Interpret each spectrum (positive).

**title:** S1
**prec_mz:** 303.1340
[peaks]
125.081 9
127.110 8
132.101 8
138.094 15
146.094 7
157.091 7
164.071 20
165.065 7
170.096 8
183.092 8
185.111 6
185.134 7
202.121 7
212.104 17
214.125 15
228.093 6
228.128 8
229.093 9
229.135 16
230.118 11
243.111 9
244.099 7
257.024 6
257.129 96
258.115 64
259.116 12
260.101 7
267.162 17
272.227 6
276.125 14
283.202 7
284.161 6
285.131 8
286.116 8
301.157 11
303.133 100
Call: Mass differences fit CH2O2 to 257.129. Main product ions: 257.129 C15H17N2O2+, 230.118 C14H16NO2+, 164.071 C9H10NO2+, 132.101 C6H14NO2+. Likely formula C16H18N2O4 ([M+H]+, ion C16H19N2O4+). It comes off at 183 s.

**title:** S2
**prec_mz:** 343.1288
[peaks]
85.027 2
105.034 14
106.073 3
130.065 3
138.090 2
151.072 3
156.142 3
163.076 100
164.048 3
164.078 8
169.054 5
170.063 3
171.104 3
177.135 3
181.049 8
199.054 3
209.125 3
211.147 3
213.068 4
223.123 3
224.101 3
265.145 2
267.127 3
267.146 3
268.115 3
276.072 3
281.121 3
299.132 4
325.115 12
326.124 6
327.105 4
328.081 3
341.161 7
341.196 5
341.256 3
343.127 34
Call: Main product ions: 163.076 C10H11O2+, 105.034 C7H5O+. Likely formula C18H18N2O5 ([M+H]+, ion C18H19N2O5+). Estimated probability 0.80. It comes off at 183 s.

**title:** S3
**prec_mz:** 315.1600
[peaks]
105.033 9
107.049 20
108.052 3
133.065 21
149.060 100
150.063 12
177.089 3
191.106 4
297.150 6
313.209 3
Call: Assigned ions: 297.150 C19H21O3+, 149.060 C9H9O2+, 133.065 C9H9O+, 107.049 C7H7O+, 105.033 C7H5O+. Likely Platyphyllonol, O=C(CCc1ccc(O)cc1)CC(O)CCc1ccc(O)cc1 or a close isomer (C19H22O4, [M+H]+). Likely class: Diarylheptanoids. Estimated probability 0.82. It comes off at 185 s.
Structure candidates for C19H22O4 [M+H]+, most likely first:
0.35 Platyphyllonol, O=C(CCc1ccc(O)cc1)CC(O)CCc1ccc(O)cc1
0.65 none of these

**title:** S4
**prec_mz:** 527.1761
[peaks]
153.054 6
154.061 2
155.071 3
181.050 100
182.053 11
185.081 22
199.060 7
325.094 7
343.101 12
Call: Peaks explained: 343.101 C15H19O9+, 185.081 C9H13O4+, 181.050 C9H9O4+. Tentatively COc1cc(C(=O)OCC2OC(Oc3cc(OC)c(OC)c(OC)c3)C(O)C(O)C2O)cc(OC)c1O or a related isomer (C24H30O13, [M+H]+). Likely class: Tannins. Estimated probability 0.53. It comes off at 187 s.
Structure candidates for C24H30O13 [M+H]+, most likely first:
0.12 COc1cc(C(=O)OCC2OC(Oc3cc(OC)c(OC)c(OC)c3)C(O)C(O)C2O)cc(OC)c1O
0.04 COc1cc(OC)c(OC2OC(COC(=O)c3cc(OC)c(O)c(OC)c3)C(O)C(O)C2O)c(OC)c1 (in silico)
0.84 none of these

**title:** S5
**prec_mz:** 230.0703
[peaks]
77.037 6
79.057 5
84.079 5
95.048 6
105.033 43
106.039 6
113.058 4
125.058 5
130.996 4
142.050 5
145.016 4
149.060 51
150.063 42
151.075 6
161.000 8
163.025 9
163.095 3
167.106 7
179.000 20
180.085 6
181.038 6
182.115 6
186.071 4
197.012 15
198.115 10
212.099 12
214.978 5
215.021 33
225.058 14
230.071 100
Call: By mass alone: 106.039 C5H4N3+. No confident formula. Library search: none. It comes off at 189 s.

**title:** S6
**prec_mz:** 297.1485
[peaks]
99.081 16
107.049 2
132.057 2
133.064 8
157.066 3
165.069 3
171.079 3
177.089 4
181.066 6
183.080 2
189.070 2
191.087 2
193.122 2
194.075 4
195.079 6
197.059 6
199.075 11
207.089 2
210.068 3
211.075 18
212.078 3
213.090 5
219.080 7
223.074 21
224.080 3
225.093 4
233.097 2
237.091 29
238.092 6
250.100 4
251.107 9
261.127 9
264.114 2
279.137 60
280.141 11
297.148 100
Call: Mass differences fit H2O to 279.137, 2 H2O to 261.127, C2H6O to 251.107. Fragment formulas: 279.137 C19H19O2+, 237.091 C16H13O2+, 211.075 C14H11O2+, 99.081 C6H11O+. Likely formula C19H20O3 ([M+H]+, ion C19H21O3+). Estimated probability 0.85. It comes off at 190 s.

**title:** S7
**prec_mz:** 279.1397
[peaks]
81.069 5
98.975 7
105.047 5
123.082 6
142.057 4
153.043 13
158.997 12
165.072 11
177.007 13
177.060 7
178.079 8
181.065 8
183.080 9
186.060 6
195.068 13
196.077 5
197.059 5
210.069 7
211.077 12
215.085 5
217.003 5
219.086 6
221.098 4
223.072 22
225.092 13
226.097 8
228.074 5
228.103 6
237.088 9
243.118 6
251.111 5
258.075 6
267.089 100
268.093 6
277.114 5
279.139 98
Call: Mass differences fit C5H8 to 211.077. Ion formula C19H19O2+; adduct and structure open. This scan alone may not settle the call. Some main peaks are unassigned, so the spectrum may be mixed. It comes off at 191 s.

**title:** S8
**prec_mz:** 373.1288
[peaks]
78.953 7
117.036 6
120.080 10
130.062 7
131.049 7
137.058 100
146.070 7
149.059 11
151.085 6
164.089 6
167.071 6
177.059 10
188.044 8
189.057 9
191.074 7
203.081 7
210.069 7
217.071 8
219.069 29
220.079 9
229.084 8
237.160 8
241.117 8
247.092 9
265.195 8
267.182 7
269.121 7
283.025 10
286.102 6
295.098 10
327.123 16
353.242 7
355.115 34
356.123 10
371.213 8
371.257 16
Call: Mass differences fit CH2O2 to 327.123. By mass alone: 120.080 C8H10N+. No confident formula. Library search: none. It comes off at 191 s.

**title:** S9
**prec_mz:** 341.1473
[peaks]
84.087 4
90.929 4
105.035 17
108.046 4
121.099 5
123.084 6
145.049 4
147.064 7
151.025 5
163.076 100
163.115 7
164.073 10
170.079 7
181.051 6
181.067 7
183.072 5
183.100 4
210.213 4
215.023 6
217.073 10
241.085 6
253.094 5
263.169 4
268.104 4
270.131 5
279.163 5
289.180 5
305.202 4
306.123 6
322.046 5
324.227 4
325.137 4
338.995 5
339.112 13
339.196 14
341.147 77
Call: Likely formula C17H22N2O4 ([M+Na]+, ion C17H22N2NaO4+). Another ion of the same compound would help confirm this. Estimated probability 0.75. It comes off at 193 s.

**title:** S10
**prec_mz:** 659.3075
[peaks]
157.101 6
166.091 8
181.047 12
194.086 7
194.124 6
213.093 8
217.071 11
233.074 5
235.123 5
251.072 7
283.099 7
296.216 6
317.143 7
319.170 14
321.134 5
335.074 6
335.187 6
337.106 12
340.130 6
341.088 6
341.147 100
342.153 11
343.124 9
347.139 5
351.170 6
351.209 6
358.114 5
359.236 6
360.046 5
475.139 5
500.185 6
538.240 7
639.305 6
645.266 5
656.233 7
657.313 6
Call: Likely formula C17H22N2O4 ([2M+Na]+, ion C34H44N4NaO8+). Another ion of the same compound would help confirm this. Estimated probability 0.85. It comes off at 193 s.

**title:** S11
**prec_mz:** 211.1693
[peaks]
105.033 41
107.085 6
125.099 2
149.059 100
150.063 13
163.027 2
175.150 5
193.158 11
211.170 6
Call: Mass differences fit H2O to 193.158. Ion formula C13H23O2+; adduct and structure open. This scan alone may not settle the call. Some main peaks are unassigned, so the spectrum may be mixed. It comes off at 193 s.

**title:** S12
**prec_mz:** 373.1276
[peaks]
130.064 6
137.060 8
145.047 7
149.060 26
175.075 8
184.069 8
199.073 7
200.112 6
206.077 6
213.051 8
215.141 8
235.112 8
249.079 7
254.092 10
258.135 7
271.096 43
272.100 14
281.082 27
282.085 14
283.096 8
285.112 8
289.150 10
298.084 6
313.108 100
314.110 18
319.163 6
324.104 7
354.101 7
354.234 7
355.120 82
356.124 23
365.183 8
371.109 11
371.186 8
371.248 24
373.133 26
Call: Mass differences fit C2H4O2 to 313.108. Peaks explained: 313.108 C18H17O5+, 285.112 C17H17O4+, 281.082 C17H13O4+, 271.096 C16H15O4+, 175.075 C11H11O2+, 149.060 C9H9O2+. Best ion formula, uncertain: C20H21O7+. Estimated probability 0.70. It comes off at 195 s.

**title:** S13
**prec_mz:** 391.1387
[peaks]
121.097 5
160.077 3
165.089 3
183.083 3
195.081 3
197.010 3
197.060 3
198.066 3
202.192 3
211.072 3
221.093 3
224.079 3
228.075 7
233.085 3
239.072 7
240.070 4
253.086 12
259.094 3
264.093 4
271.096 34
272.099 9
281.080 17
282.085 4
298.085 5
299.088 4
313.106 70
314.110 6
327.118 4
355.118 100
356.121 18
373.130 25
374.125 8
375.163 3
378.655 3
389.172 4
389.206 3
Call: Mass differences fit 2 H2O to 355.118. Peaks explained: 355.118 C20H19O6+, 313.106 C18H17O5+. Likely formula C20H22O8 ([M+H]+, ion C20H23O8+). Estimated probability 0.84. It comes off at 195 s.
Structure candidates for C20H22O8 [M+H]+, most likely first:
0.30 COc1cc(CCC(=O)O)cc(-c2cc(CCC(=O)O)cc(OC)c2O)c1O
0.04 COc1ccc(-c2c(CCC(=O)O)cc(OC)c(OC)c2OC)c(C(=O)O)c1
0.66 none of these

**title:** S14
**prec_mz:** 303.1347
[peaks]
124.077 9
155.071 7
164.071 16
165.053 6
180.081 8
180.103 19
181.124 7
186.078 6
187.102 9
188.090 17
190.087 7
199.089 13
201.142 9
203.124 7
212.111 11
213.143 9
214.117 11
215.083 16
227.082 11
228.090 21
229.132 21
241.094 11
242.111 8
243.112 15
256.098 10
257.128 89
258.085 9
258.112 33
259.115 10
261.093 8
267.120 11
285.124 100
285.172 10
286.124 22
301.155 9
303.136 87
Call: Mass differences fit H2O to 285.124, CH3NO to 258.112, CH2O2 to 257.128. Main product ions: 285.124 C16H17N2O3+, 257.128 C15H17N2O2+. Likely formula C16H18N2O4 ([M+H]+, ion C16H19N2O4+). Estimated probability 0.79. It comes off at 196 s.

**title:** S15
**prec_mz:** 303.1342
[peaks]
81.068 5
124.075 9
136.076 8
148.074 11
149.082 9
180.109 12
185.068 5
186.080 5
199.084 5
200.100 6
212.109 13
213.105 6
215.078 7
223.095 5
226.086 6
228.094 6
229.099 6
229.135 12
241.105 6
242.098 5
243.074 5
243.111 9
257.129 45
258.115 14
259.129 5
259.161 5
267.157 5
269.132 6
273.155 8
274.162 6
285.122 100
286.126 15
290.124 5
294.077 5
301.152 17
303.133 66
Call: Mass differences fit CH2O2 to 257.129. Fragment formulas: 257.129 C15H17N2O2+, 136.076 C8H10NO+, 124.075 C7H10NO+. Likely formula C16H18N2O4 ([M+H]+, ion C16H19N2O4+). It comes off at 197 s.

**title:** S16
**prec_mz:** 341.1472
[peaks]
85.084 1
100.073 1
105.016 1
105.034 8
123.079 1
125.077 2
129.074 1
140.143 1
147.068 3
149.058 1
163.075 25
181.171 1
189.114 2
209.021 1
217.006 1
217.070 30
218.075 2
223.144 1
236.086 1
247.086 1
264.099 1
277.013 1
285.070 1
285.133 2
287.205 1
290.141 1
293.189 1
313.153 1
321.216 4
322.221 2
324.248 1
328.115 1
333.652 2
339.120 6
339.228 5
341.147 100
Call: Likely formula C17H22N2O4 ([M+Na]+, ion C17H22N2NaO4+). Another ion of the same compound would help confirm this. Estimated probability 0.74. It comes off at 197 s.

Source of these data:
Organism: Homo sapiens
Instrument: maXis
Sample metadata: material: feces
Data set: Danone fermentation study
